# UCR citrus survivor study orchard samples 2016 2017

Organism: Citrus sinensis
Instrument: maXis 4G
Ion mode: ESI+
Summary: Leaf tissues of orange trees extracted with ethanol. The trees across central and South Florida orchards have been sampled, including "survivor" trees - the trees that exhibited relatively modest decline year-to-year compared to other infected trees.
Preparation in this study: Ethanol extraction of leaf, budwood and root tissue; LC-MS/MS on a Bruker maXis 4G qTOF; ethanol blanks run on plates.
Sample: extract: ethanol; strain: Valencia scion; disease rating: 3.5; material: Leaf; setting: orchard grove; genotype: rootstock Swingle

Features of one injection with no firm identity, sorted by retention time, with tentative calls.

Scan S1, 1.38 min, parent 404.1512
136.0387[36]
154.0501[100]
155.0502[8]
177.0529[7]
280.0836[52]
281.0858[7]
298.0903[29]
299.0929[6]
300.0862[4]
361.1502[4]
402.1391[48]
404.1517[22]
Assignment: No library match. Formula candidates: C15H27NNaO10+ 0.14.

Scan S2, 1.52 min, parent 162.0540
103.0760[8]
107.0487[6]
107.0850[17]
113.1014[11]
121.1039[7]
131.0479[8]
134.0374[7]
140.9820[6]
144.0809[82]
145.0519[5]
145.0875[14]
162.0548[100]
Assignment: The ion is C9H8NO2+. Some main peaks are unassigned, so the spectrum may be mixed.

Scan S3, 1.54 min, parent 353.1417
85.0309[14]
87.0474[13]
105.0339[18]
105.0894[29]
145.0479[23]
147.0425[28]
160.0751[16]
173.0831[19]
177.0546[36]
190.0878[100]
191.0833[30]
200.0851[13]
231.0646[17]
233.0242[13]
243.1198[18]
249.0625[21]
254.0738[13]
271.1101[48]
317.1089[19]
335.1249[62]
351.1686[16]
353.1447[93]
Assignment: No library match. No confident formula. Low-mass fragments fit 105.0894 C5H13O2+.

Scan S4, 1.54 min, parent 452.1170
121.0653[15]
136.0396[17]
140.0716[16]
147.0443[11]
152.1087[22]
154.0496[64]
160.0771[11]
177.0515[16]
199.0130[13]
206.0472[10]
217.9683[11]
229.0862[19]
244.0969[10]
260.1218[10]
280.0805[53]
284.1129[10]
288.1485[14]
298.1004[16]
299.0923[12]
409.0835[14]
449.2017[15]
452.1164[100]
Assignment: Ion formula probably C20H22NO11+. This scan alone may not settle the call.

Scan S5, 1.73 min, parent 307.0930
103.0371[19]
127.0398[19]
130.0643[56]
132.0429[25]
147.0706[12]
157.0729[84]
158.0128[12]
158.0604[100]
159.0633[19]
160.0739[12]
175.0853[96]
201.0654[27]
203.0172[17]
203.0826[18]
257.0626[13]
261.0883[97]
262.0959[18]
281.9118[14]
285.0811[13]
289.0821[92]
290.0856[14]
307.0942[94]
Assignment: Ion formula probably C14H15N2O6+.

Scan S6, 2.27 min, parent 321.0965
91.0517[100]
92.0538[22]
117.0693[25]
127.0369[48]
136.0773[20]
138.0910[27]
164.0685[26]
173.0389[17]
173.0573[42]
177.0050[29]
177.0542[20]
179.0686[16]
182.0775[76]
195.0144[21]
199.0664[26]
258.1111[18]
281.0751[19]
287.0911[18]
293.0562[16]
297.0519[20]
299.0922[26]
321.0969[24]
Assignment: The ion is C16H17O7+. This ion alone may not settle the call. Some main peaks are unassigned, so the spectrum may be mixed.

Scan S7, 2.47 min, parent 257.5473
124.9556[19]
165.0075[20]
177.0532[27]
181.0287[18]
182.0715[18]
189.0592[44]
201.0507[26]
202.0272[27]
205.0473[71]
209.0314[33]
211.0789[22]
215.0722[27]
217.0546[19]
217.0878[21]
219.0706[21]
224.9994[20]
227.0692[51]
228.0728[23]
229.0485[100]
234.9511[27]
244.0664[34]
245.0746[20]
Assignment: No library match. No confident formula.

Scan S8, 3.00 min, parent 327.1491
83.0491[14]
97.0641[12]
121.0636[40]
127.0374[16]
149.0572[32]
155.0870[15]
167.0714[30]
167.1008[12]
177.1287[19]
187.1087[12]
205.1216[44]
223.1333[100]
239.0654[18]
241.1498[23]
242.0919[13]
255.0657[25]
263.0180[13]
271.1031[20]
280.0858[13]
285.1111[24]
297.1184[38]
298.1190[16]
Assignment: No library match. No confident formula. Losses from the precursor: C3H2O3 to 241.1498.

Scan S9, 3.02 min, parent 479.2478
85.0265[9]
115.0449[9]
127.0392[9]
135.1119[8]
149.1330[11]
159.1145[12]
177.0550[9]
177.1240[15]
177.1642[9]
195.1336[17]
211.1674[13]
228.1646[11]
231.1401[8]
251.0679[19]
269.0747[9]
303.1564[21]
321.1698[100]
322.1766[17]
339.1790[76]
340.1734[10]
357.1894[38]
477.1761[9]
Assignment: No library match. No confident formula. Low-mass fragments fit 149.1330 C11H17+, 135.1119 C5H15N2O2+.

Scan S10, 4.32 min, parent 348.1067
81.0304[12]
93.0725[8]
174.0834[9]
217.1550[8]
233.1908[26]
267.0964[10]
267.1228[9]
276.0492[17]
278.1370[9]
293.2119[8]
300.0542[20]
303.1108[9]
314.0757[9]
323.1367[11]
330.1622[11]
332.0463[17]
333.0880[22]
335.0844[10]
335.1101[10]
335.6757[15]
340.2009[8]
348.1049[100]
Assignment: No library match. No confident formula.

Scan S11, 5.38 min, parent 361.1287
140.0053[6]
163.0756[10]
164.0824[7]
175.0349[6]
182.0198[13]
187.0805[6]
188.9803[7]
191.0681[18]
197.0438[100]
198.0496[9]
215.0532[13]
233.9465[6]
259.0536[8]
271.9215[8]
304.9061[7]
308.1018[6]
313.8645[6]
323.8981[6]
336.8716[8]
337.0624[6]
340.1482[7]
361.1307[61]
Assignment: C19H21O7+; most likely C19H20O7 as [M+H]+. No structure assigned.

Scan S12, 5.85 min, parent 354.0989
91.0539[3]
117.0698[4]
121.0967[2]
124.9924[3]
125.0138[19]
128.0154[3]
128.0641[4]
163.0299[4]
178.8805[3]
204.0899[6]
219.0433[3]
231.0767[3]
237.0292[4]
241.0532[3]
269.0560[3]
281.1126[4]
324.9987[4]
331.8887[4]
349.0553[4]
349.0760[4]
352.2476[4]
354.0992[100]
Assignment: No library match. No confident formula. Low-mass fragments fit 117.0698 C9H9+, 91.0539 C7H7+.

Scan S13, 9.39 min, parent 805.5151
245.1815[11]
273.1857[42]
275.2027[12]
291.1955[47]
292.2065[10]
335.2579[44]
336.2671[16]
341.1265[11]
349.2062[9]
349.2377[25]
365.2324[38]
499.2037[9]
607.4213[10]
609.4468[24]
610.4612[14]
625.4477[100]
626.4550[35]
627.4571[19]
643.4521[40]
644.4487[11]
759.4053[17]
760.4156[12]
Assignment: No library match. No confident formula. Losses from the precursor: C6H12O6 to 625.4477.

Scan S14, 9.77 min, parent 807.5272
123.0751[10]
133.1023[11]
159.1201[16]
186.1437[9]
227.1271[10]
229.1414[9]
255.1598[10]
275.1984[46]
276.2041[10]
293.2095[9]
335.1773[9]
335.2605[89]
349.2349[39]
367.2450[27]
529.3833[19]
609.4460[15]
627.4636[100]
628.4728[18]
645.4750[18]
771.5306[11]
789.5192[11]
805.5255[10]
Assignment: Ion formula probably C45H75O12+.
Structure candidates for C45H74O12 [M+H]+, most likely first: CCCCCCCCCCC(OC(C)=O)C1CCC(C(CCC(OC(C)=O)C2CCC(CCCCCCCC(CC3=CC(C)OC3=O)OC(C)=O)O2)OC(C)=O)O1 (0.13) | CCCCCCCCCCC(OC(C)=O)C1CCC(C2CC(OC(C)=O)C(C(CCCCCCCCCCC(CC3=CC(C)OC3=O)OC(C)=O)OC(C)=O)O2)O1 (0.06) | CCCCCCCCCCCCC(OC(C)=O)C1CCC(C(CCC(OC(C)=O)C2CCC(CCCCCC(CC3=CC(C)OC3=O)OC(C)=O)O2)OC(C)=O)O1 (0.04) | CCCCCCCCCCCCC(OC(C)=O)C1CCC(C2CCC(C(CCC(CCCCCC(CC3=CC(C)OC3=O)OC(C)=O)OC(C)=O)OC(C)=O)O2)O1 (0.04) | other (0.73)

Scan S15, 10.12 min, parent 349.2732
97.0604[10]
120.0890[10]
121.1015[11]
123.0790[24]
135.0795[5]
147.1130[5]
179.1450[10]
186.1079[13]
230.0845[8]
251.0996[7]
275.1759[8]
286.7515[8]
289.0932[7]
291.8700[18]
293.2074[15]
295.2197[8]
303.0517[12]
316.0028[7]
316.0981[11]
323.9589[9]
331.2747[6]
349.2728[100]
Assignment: Ion formula probably C22H37O3+. The call may need more than this one scan.

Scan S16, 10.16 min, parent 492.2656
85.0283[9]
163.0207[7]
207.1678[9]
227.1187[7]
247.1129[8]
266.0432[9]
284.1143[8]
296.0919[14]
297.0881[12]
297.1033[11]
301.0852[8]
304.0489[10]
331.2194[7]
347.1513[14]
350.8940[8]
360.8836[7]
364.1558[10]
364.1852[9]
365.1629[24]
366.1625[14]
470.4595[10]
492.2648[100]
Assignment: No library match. No confident formula. Low-mass fragments fit 85.0283 C4H5O2+.

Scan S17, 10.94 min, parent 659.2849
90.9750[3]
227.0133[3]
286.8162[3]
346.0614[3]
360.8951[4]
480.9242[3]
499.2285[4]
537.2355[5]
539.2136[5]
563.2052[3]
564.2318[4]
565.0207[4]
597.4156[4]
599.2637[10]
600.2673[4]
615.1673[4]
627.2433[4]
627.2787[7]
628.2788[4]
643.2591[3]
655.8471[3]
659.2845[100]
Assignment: Ion formula probably C37H40N4NaO6+. This ion alone may not settle the call.
